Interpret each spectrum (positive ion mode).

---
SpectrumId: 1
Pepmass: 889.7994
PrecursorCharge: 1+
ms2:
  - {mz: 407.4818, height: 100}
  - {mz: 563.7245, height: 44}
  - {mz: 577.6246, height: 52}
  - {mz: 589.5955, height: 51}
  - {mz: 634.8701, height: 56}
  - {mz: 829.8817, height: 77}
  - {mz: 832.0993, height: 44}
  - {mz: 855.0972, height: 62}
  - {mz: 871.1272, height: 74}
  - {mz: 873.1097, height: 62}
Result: Tentative composition C55H105N2O6+. Another ion of the same compound would help confirm this. Observed at 1666 s.

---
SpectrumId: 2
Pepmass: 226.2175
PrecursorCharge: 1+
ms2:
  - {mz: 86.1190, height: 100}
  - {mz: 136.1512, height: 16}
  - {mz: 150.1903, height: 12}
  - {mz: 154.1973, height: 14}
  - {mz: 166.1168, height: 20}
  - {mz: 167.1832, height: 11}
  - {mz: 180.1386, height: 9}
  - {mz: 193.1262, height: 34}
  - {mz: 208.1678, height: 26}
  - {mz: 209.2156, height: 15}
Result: Tentative composition C14H28NO+. This scan alone may not settle the call. Much of the strong signal is not assigned to this ion. Observed at 1685 s.

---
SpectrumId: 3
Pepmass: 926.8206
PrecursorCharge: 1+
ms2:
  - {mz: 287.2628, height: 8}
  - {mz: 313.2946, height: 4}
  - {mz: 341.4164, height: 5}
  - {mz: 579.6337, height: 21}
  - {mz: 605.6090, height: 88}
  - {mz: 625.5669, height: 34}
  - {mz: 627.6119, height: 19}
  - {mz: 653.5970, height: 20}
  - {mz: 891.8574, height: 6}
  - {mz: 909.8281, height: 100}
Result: Tentative composition C59H108NO6+. Observed at 1689 s.

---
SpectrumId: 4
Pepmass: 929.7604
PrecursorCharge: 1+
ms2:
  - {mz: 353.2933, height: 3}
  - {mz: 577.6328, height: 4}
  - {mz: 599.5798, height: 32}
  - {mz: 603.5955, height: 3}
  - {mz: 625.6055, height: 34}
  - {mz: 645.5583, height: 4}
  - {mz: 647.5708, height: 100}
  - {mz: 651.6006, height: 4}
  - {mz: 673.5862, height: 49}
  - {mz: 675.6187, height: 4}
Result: Composition C59H102NaO6+; not identified further. This scan alone may not settle the call. Observed at 1662 s.

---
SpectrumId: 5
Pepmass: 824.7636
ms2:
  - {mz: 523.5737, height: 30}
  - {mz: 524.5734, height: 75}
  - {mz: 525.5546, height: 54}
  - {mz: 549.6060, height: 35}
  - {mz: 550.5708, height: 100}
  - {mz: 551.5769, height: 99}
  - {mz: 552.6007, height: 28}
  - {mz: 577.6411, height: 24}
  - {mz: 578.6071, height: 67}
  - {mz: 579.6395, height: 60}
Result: Tentative composition C51H100NO6+. The selected precursor is its M+2 isotope peak. Observed at 1668 s.

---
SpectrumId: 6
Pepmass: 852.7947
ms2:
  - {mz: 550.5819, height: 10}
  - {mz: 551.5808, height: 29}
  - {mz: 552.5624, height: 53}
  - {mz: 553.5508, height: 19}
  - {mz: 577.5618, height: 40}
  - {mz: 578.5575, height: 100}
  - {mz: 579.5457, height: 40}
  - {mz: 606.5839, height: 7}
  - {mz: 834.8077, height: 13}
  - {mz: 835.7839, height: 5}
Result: Tentative composition C53H104NO6+. The selected precursor is its M+2 isotope peak. Observed at 1694 s.

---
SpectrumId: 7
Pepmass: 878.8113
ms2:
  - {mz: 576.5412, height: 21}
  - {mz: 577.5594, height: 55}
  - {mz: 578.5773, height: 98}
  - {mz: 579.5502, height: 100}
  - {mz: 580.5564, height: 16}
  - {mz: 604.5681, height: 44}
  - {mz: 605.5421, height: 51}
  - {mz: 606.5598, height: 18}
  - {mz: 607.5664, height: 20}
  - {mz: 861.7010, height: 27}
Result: Tentative composition C55H106NO6+. The selected precursor is its M+2 isotope peak. Observed at 1701 s.

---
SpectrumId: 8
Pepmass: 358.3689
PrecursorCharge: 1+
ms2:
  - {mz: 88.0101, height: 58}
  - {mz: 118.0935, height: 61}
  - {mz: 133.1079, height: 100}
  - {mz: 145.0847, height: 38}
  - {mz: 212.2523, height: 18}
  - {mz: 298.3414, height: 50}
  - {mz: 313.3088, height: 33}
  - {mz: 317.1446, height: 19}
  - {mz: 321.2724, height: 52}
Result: Tentative composition C22H48NO2+. Observed at 1670 s.

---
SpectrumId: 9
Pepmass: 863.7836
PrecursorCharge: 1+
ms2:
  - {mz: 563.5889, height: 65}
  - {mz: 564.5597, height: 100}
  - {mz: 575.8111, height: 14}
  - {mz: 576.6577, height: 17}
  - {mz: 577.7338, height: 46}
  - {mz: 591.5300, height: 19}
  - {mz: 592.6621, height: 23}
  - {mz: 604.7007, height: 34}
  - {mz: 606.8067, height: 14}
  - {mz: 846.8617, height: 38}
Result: Tentative composition C53H103N2O6+. Another ion of the same compound would help confirm this. Observed at 1669 s.

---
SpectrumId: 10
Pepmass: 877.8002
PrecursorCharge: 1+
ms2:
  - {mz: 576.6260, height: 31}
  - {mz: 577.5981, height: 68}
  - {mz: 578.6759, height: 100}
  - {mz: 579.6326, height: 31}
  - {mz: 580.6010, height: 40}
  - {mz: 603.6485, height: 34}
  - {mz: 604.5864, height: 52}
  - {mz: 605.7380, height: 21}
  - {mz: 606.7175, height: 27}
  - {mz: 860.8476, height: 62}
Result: Tentative composition C54H105N2O6+. This scan alone may not settle the call. Observed at 1683 s.

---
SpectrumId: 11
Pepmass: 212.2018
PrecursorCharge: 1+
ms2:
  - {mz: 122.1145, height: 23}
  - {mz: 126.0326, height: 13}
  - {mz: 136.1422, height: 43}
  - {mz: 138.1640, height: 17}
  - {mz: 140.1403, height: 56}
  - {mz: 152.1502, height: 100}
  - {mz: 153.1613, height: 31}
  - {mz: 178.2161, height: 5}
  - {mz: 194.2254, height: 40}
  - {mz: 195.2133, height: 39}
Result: Tentative composition C13H26NO+. Much of the strong signal is not assigned to this ion. Observed at 1684 s.

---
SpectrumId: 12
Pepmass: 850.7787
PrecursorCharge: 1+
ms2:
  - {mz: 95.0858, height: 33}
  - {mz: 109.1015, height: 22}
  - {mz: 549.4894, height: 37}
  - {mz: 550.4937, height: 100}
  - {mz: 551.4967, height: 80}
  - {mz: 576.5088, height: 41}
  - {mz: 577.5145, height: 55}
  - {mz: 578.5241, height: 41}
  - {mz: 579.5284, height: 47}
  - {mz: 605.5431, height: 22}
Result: Tentative composition C53H102NO6+. The selected precursor is its M+2 isotope peak. Observed at 1667 s.

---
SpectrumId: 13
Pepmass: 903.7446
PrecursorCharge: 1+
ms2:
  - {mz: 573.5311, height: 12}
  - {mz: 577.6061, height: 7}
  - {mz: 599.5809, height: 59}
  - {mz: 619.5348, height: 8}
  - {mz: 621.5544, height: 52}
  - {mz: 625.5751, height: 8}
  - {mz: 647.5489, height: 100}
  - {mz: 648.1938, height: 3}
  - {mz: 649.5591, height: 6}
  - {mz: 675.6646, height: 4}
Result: Composition C57H100NaO6+; not identified further. This scan alone may not settle the call. Observed at 1663 s.

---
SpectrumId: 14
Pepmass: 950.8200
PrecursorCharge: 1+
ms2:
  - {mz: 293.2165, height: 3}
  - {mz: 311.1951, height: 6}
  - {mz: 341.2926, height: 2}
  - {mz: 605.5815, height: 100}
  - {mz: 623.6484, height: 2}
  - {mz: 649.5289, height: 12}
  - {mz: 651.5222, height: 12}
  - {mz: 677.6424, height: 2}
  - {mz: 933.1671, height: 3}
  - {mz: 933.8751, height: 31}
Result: Composition C61H108NO6+; not identified further. Observed at 1679 s.

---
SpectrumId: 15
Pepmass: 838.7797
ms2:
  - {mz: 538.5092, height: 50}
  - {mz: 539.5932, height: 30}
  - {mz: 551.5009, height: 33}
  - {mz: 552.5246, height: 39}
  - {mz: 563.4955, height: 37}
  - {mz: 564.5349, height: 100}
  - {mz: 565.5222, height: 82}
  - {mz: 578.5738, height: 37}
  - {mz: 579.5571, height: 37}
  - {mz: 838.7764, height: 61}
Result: Composition C52H102NO6+; not identified further. The selected precursor is its M+2 isotope peak. Observed at 1684 s.

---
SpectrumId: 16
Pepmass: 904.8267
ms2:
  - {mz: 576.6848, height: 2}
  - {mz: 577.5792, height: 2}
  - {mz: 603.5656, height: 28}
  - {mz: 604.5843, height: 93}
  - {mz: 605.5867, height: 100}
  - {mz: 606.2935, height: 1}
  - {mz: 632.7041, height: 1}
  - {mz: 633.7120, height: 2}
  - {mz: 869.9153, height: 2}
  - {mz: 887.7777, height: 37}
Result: Composition C57H108NO6+; not identified further. The selected precursor is its M+2 isotope peak. Observed at 1693 s.

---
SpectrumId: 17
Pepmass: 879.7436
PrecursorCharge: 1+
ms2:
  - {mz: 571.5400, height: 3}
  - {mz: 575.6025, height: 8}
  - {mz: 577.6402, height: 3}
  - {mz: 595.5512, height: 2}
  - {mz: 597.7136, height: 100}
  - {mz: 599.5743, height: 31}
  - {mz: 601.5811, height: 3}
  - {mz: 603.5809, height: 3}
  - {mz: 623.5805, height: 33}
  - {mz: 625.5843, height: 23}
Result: Composition C55H100NaO6+; not identified further. This scan alone may not settle the call. Observed at 1673 s.

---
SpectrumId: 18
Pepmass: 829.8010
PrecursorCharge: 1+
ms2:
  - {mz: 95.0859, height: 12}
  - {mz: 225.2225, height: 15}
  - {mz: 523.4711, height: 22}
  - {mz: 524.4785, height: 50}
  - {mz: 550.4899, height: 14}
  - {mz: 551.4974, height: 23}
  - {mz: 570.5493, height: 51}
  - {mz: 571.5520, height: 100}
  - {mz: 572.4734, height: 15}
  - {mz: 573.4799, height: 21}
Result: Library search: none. No formula scored well. Small ions: 95.0859 C7H11+. Observed at 1672 s.

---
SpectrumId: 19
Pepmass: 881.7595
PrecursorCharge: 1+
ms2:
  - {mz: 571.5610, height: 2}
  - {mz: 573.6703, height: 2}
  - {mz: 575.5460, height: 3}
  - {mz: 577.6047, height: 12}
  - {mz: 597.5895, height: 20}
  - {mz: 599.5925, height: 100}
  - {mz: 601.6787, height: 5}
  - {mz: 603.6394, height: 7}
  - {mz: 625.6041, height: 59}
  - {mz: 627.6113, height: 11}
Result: Composition C55H102NaO6+; not identified further. This scan alone may not settle the call. Observed at 1699 s.

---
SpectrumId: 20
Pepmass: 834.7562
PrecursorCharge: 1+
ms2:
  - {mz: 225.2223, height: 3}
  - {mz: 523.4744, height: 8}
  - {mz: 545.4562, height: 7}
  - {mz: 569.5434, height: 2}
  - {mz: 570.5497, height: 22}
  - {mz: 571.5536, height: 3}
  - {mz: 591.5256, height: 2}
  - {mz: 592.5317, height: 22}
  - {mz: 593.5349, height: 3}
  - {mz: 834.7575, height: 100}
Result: Tentative composition C52H100NO6+. This scan alone may not settle the call. Observed at 1668 s.
Fragment ions: 225.2223 C15H29O+; 523.4744 C33H63O4+; 570.5497 C35H72NO4+; 592.5317 C37H70NO4+; 834.7575 C52H100NO6+ precursor

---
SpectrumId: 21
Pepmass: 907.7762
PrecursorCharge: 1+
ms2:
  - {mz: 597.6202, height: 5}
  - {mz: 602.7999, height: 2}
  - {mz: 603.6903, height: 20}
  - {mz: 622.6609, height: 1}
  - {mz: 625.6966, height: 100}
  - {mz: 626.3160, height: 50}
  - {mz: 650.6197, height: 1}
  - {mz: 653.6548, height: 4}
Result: Composition C57H104NaO6+; not identified further. This scan alone may not settle the call. Much of the strong signal is not assigned to this ion. Observed at 1691 s.

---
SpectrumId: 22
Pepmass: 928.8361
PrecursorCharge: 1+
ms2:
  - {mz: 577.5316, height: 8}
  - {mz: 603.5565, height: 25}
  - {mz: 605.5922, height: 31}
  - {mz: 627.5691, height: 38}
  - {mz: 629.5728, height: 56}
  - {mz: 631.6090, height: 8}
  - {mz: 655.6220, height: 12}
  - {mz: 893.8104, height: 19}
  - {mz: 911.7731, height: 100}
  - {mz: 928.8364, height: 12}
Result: Composition C59H110NO6+; not identified further. Observed at 1703 s.

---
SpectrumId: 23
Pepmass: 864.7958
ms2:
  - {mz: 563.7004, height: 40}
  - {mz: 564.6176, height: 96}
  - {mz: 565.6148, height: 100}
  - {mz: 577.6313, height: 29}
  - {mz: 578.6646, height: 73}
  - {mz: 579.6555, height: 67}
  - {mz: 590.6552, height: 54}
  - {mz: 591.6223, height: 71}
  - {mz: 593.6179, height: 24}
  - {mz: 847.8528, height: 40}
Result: Tentative composition C54H104NO6+. The selected precursor is its M+2 isotope peak. Observed at 1683 s.

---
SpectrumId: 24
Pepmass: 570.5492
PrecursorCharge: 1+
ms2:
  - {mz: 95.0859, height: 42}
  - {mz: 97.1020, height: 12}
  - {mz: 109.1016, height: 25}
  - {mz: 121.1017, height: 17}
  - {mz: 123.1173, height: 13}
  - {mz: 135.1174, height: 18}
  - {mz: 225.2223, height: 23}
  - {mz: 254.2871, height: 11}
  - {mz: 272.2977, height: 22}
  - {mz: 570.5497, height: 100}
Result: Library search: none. Candidate ion formulas, none certain: C35H72NO4+ 0.30. Small ions: 135.1174 C10H15+, 123.1173 C9H15+, 121.1017 C9H13+, 109.1016 C8H13+, 97.1020 C7H13+, 95.0859 C7H11+. Observed at 1666 s.

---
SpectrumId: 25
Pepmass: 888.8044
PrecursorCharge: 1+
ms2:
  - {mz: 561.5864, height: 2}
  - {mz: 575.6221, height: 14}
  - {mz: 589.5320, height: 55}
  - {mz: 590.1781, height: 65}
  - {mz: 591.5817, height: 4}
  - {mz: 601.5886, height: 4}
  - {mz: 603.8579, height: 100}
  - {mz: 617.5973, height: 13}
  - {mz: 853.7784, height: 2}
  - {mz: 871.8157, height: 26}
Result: Tentative composition C56H106NO6+. Much of the strong signal is not assigned to this ion. Observed at 1678 s.

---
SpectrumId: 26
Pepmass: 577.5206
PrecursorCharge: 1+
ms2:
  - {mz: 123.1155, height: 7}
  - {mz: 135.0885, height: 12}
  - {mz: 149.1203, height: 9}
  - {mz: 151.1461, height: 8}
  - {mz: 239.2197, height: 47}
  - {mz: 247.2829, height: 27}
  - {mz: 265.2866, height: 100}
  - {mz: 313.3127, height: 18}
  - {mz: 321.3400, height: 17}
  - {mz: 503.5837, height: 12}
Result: Composition C37H69O4+; not identified further. This scan alone may not settle the call. Observed at 1694 s.

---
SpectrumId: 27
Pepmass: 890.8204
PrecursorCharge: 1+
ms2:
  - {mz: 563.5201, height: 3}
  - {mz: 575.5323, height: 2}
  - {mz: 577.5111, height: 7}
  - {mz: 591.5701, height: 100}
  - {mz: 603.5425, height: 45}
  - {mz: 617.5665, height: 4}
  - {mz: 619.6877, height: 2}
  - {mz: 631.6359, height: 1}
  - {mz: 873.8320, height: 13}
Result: Composition C56H108NO6+; not identified further. This scan alone may not settle the call. Observed at 1701 s.

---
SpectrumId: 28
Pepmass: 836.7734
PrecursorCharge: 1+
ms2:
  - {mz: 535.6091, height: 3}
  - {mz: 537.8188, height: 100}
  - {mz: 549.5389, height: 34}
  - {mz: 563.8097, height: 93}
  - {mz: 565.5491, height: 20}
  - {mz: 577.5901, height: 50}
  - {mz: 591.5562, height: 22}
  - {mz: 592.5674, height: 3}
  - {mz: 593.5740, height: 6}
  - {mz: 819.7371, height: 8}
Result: Tentative composition C52H102NO6+. This scan alone may not settle the call. Much of the strong signal is not assigned to this ion. Observed at 1675 s.

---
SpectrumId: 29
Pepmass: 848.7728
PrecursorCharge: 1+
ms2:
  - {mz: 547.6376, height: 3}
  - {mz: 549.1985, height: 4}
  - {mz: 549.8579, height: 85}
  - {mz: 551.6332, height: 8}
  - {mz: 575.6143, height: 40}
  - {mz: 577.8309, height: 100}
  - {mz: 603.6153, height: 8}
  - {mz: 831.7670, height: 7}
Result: Tentative composition C53H102NO6+. Much of the strong signal is not assigned to this ion. Observed at 1672 s.

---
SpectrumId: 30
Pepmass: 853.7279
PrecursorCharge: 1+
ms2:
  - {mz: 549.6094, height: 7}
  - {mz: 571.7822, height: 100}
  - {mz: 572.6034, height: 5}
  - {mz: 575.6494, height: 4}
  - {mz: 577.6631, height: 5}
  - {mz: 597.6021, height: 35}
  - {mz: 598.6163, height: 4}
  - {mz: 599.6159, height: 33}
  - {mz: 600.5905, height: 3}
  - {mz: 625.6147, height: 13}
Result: Composition C53H98NaO6+; not identified further. This scan alone may not settle the call. Observed at 1669 s.

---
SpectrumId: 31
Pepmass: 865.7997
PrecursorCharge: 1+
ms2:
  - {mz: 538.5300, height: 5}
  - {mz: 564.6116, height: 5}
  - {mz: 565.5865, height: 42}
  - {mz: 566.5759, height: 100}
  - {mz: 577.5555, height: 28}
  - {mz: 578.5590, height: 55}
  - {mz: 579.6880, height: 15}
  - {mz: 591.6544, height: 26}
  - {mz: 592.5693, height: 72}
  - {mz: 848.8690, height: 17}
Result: Tentative composition C53H105N2O6+. This scan alone may not settle the call. Observed at 1698 s.
Fragment ions: 564.6116 C38H78NO+; 577.5555 C38H73O3+; 592.5693 C38H74NO3+

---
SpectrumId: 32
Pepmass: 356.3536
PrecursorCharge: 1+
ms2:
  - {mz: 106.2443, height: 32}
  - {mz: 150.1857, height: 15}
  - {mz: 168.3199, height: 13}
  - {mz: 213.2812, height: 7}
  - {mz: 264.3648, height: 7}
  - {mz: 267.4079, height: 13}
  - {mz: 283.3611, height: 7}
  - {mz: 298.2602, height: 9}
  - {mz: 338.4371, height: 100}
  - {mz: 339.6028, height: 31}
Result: Composition C22H46NO2+; not identified further. Much of the strong signal is not assigned to this ion. Observed at 1676 s.

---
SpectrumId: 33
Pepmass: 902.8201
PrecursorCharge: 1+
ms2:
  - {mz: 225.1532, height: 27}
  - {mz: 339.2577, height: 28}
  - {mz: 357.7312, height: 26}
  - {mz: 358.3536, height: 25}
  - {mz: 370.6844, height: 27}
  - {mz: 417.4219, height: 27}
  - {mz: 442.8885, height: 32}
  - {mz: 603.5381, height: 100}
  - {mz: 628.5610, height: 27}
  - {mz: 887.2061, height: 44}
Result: Composition C57H108NO6+; not identified further. Observed at 1689 s.

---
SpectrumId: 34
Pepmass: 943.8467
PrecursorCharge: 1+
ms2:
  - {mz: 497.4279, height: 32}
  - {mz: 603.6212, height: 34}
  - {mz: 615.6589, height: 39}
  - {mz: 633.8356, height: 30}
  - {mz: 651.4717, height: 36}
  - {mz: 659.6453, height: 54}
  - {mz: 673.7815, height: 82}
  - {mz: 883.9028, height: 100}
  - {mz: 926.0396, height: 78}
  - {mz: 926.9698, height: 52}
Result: Tentative composition C59H111N2O6+. Another ion of the same compound would help confirm this. Observed at 1693 s.

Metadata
Organism: Homo sapiens
Instrument: LTQ Orbitrap Velos
Strain: HEK293T
Time: 48 h
Treatment: empty vector control (PLVX)
Material: cells
Data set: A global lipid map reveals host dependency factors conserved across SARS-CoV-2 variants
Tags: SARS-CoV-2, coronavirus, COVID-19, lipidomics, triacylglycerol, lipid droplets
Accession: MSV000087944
